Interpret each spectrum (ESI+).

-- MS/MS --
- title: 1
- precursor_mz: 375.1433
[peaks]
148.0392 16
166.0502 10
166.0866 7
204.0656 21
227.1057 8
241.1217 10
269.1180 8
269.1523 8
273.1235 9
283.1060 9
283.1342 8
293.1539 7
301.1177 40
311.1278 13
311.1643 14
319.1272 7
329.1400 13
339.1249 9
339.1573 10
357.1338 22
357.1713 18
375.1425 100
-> C20H23O7+; most likely C20H22O7 as [M+H]+. No structure assigned. Retention time: 5.0 min.

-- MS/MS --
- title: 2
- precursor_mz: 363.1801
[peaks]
173.0961 29 (C12H13O+)
187.1119 26 (C13H15O+)
211.1118 26 (C15H15O+)
215.1067 24 (C14H15O2+)
227.1431 25 (C16H19O+)
229.1221 30 (C15H17O2+)
239.1430 26 (C17H19O+)
241.1217 27
253.1222 26 (C17H17O2+)
255.1383 36 (C17H19O2+)
257.1172 29 (C16H17O3+)
257.1528 28
271.1330 38 (C17H19O3+ loss of C3H8O3)
281.1536 26 (C19H21O2+ loss of CH6O4)
285.1487 26 (C18H21O3+ loss of C2H6O3)
299.1280 50 (C18H19O4+ loss of C2H8O2)
299.1647 46 (C19H23O3+ loss of CH2O2 + H2O)
317.1389 48 (C18H21O5+ loss of C2H6O)
327.1600 42 (C20H23O4+ loss of 2 H2O)
345.1335 81
345.1705 62 (C20H25O5+ loss of H2O)
363.1815 100 (C20H27O6+ (precursor))
-> C20H27O6+; most likely C20H26O6 as [M+H]+. No structure assigned. (p = 0.89). Retention time: 5.1 min.

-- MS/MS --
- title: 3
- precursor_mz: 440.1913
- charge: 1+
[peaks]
135.0806 15
271.1328 14 (C17H19O3+)
295.1332 14 (C19H19O3+)
299.1284 17 (C18H19O4+)
313.1439 17 (C19H21O4+)
317.1389 21 (C18H21O5+)
323.1649 16
331.1540 18 (C19H23O5+)
341.1386 33 (C20H21O5+ loss of CH9NO4)
341.1754 19
345.1335 15 (C19H21O6+ loss of C2H9NO3)
359.1493 47 (C20H23O6+ loss of CH7NO3)
359.1868 16
363.1451 15 (C19H23O7+ loss of C2H7NO2)
369.1291 16
369.1726 18
377.1602 38 (C20H25O7+ loss of CH5NO2)
387.1435 53 (C21H23O7+ loss of 2 H2O + NH3)
387.1820 29
405.1514 100
405.1929 26
423.1660 43 (C21H27O9+ loss of NH3)
-> C21H30NO9+; most likely C21H26O9 as [M+NH4]+. No structure assigned. (p = 0.95). Retention time: 5.1 min.

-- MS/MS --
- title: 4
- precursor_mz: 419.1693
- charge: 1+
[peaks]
107.0859 9 (C8H11+)
133.1012 9
135.0804 9
173.0961 12 (C12H13O+)
199.1110 9
211.1123 9 (C15H15O+)
215.1074 8 (C14H15O2+)
225.1276 8 (C16H17O+)
253.1221 8 (C17H17O2+)
295.1336 10 (C19H19O3+)
309.1489 9 (C20H21O3+)
337.1495 8
337.1772 9
355.1535 15
357.1667 9
359.1490 8 (C20H23O6+ loss of C2H4O2)
373.1661 9 (C21H25O6+ loss of CH2O2)
383.1450 16
383.1927 13
401.1570 33
401.1999 10
419.1697 100 (C22H27O8+ (precursor))
-> The ion is C22H27O8+. (p = 0.93). Retention time: 5.1 min.

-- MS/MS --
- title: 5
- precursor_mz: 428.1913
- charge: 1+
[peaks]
109.0647 17 (C7H9O+)
123.0806 14 (C8H11O+)
245.1168 14
269.1169 14 (C17H17O3+)
283.1332 16 (C18H19O3+)
285.1492 17 (C18H21O3+)
287.1281 20 (C17H19O4+)
301.1432 24 (C18H21O4+)
305.1392 20 (C17H21O5+)
315.1229 14 (C18H19O5+)
319.1548 19 (C18H23O5+)
329.1386 31 (C19H21O5+ loss of CH9NO4)
333.1331 18 (C18H21O6+ loss of C2H9NO3)
347.1488 44 (C19H23O6+ loss of CH7NO3)
357.1308 21
357.1689 14
365.1606 39 (C19H25O7+ loss of CH5NO2)
375.1435 66 (C20H23O7+ loss of 2 H2O + NH3)
375.1818 26
393.1534 100
393.1922 14
411.1649 39 (C20H27O9+ loss of NH3)
-> C20H30NO9+; most likely C20H26O9 as [M+NH4]+. No structure assigned. (p = 0.94). Retention time: 5.1 min.

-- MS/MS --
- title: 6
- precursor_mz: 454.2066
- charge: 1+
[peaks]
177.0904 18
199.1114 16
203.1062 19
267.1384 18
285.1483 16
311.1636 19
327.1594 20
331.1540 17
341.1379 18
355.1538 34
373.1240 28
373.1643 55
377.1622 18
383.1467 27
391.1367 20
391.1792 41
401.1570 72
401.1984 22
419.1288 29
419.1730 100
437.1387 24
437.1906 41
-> Tentative composition C22H32NO9+. A better scan would help confirm this. Retention time: 5.2 min.

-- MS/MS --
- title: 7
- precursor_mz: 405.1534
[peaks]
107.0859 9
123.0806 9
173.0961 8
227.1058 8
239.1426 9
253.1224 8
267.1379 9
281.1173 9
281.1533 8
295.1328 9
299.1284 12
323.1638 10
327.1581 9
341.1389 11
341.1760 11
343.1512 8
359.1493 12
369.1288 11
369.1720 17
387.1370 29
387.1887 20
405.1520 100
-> Neutral losses: CH2O2 to 359.1493, CH2O2 + H2O to 341.1389. Small ions: 123.0806 C8H11O+, 107.0859 C8H11+. Retention time: 5.1 min.

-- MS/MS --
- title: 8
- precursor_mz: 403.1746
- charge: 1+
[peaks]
93.0703 8 (C7H9+)
111.0807 11 (C7H11O+)
145.1010 7
175.1119 8 (C12H15O+)
185.0958 7 (C13H13O+)
211.1118 7 (C15H15O+)
223.1119 7 (C16H15O+)
241.1229 8 (C16H17O2+)
251.1427 7 (C18H19O+)
279.1374 8
283.1331 7 (C18H19O3+)
293.1529 7
297.1489 11 (C19H21O3+)
311.1643 7 (C20H23O3+ loss of C2H4O4)
321.1487 7 (C21H21O3+ loss of CH6O4)
325.1435 9 (C20H21O4+ loss of C2H6O3)
339.1595 12 (C21H23O4+ loss of CH2O2 + H2O)
357.1703 14 (C21H25O5+ loss of CH2O2)
367.1541 12 (C22H23O5+ loss of 2 H2O)
385.1174 14
385.1655 32 (C22H25O6+ loss of H2O)
403.1754 100 (C22H27O7+ (precursor))
-> C22H27O7+; most likely C22H26O7 as [M+H]+. No structure assigned. (p = 0.74). Retention time: 5.2 min.
Structure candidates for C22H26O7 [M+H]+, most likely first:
- C=C1C(=O)C23C(=O)C(O)C4C(C)(C)C5OCC4(C(=O)C5=COC)C2CCC1C3O, p=0.06
- CC(C)C12OC1C1OC13C1(C)CCC4=C(COC4=O)C1CC1OC13C2(O)C1CO1, p=0.05
- CC(=O)c1oc(O)c2c1C1CC3OC34C(O)C3(C(C)C)OC3C3OC34C1(C)CC2, p=0.04
- none of these, p=0.85

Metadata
Source given for the study: environmental samples
Mass spectrometer: Q Exactive
Study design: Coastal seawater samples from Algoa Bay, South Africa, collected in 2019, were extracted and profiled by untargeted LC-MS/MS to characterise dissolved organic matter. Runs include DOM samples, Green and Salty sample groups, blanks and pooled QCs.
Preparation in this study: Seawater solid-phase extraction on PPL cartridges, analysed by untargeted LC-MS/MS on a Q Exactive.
Extract: PPL solid-phase extraction
Material: coastal sea water DOM
Dataset: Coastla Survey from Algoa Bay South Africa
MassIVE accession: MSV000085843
